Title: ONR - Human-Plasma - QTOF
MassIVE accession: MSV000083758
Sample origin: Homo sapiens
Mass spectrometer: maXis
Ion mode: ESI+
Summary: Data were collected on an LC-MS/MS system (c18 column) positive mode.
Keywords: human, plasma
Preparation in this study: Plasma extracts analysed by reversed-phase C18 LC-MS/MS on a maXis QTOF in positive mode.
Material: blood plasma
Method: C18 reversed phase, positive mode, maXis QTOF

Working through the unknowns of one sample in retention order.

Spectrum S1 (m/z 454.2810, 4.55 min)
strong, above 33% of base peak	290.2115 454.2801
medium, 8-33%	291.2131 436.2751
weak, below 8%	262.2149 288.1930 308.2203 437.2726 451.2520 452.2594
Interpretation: Likely formula C24H39NO7 ([M+H]+, ion C24H40NO7+). Confidence 0.87.

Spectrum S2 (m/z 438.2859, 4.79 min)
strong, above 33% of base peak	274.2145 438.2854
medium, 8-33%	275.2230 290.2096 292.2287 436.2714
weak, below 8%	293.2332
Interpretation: Ion formula probably C24H40NO6+. Confidence 0.57.

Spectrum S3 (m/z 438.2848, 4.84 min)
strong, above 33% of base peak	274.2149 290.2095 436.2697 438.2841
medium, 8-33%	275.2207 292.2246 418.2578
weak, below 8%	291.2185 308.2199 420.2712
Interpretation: Losses from the precursor: C6H10O4 to 292.2246. Ion formula probably C24H40NO6+. This scan alone may not settle the call. Confidence 0.57.

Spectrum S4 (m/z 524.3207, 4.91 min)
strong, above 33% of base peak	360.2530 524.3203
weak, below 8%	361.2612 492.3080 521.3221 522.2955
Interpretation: Likely formula C28H45NO8 ([M+H]+, ion C28H46NO8+). Confidence 0.90.

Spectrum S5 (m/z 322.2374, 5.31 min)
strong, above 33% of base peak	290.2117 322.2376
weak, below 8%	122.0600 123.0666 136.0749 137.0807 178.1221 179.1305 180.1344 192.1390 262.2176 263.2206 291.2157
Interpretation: Ion formula C19H32NO3+; adduct and structure open. This scan alone may not settle the call.

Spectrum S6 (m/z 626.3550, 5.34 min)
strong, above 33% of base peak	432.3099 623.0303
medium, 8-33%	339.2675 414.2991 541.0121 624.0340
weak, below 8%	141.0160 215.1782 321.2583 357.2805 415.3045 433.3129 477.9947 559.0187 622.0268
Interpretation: Ion formula C32H52NO11+; adduct and structure open. This scan alone may not settle the call. Much of the strong signal is not assigned to this ion.

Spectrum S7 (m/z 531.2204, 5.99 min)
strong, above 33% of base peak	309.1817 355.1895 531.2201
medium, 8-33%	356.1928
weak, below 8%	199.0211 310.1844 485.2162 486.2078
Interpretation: Likely formula C26H36O10 ([M+Na]+, ion C26H36NaO10+). Confidence 0.90.

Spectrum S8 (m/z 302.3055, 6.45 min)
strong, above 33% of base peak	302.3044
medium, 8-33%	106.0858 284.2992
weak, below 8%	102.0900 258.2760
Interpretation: Ion formula C18H40NO2+; adduct and structure open. Confidence 1.00.

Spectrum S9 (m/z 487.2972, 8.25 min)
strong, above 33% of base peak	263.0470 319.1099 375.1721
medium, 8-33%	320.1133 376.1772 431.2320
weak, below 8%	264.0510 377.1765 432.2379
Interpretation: Losses from the precursor: C4H8 to 431.2320. Ion formula probably C29H44O4P+. This scan alone may not settle the call.

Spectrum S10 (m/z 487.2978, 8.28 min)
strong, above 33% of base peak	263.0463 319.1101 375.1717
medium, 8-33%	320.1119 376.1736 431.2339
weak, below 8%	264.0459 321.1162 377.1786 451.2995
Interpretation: Losses from the precursor: C4H8 to 431.2339. Tentatively CC(C)(C)c1cc2c(c(C(C)(C)C)c1)OP(=O)(O)Oc1c(cc(C(C)(C)C)cc1C(C)(C)C)C2 (C29H43O4P, [M+H]+). This scan alone may not settle the call. Confidence 0.51.
Possible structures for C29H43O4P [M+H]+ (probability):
CC(C)(C)c1cc2c(c(C(C)(C)C)c1)OP(=O)(O)Oc1c(cc(C(C)(C)C)cc1C(C)(C)C)C2 51%
something else 49%

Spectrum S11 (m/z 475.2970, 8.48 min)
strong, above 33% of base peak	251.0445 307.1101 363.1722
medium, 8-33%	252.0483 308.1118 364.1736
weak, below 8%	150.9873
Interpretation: Ion formula probably C28H44O4P+. This spectrum alone may not be enough to confirm it.

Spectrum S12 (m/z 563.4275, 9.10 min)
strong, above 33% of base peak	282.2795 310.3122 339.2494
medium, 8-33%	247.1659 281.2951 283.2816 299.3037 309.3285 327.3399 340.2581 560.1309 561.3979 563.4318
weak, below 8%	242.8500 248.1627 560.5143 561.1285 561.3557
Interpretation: Ion formula probably C32H60NaO6+. This scan alone may not settle the call. Much of the strong signal is not assigned to this ion.

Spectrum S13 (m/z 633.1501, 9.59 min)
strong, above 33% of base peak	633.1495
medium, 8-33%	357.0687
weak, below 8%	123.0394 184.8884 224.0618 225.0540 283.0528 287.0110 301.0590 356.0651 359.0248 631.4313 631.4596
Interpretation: Likely siloxane background ion. This scan alone may not settle the call. Confidence 0.93.

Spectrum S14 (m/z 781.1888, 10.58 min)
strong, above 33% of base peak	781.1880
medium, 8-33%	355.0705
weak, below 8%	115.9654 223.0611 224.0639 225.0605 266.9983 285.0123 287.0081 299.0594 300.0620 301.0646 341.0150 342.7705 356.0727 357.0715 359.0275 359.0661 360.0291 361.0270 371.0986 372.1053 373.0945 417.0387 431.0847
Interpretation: Likely siloxane background ion. Confidence 0.95.

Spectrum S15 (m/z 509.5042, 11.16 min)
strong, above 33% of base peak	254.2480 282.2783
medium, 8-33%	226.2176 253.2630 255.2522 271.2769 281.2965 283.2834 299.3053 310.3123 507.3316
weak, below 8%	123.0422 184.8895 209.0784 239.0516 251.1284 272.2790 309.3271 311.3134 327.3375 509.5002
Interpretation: Ion formula C32H65N2O2+; adduct and structure open. This scan alone may not settle the call.
